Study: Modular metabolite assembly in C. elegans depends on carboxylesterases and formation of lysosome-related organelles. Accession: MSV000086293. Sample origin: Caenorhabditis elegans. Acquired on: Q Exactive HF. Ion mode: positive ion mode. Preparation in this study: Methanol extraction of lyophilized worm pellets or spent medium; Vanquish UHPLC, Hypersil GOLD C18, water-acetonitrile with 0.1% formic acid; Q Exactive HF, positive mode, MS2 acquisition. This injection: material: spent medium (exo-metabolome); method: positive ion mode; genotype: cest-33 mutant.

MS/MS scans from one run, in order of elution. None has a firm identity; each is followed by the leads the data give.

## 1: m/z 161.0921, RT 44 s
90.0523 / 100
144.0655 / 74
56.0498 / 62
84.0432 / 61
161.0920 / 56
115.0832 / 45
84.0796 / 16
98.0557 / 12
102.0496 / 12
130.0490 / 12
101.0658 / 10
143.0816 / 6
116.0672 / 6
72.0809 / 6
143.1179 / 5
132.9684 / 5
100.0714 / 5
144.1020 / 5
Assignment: Ion formula probably C6H13N2O3+. This spectrum alone may not be enough to confirm it. Estimated probability 0.84.
Structure candidates for C6H12N2O3 [M+H]+, most likely first: 4-Acetamido-2-aminobutanoic acid, CC(=O)NCCC(N)C(=O)O: 45% | 2-acetamido-4-aminobutanoic acid, CC(=O)NC(CCN)C(=O)O: 6% | something else: 49%
Fragment ions: m/z 56.0498 C3H6N+ | m/z 72.0809 C4H10N+ (C2H3NO3 lost) | m/z 84.0432 C4H6NO+ (C2H7NO2 lost) | m/z 84.0796 C5H10N+ (CH3NO3 lost) | m/z 130.0490 C5H8NO3+ (CH5N lost) | m/z 143.0816 C6H11N2O2+ (H2O lost) | m/z 144.0655 C6H10NO3+ (NH3 lost) | m/z 161.0920 C6H13N2O3+ (precursor)

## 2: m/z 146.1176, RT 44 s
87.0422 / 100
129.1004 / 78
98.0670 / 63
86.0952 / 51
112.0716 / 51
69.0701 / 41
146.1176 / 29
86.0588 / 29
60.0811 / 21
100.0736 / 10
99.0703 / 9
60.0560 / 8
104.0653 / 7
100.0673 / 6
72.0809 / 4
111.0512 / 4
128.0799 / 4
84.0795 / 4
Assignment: Composition C7H16NO2+; not identified further. Much of the strong signal is not assigned to this ion.

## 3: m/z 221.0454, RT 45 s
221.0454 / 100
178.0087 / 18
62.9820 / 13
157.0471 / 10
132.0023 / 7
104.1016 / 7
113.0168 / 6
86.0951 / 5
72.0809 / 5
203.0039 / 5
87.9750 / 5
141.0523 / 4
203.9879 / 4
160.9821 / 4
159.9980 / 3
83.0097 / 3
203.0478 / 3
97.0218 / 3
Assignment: Fragments with one fitting formula: 72.0809 C4H10N+. Formula: undetermined. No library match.
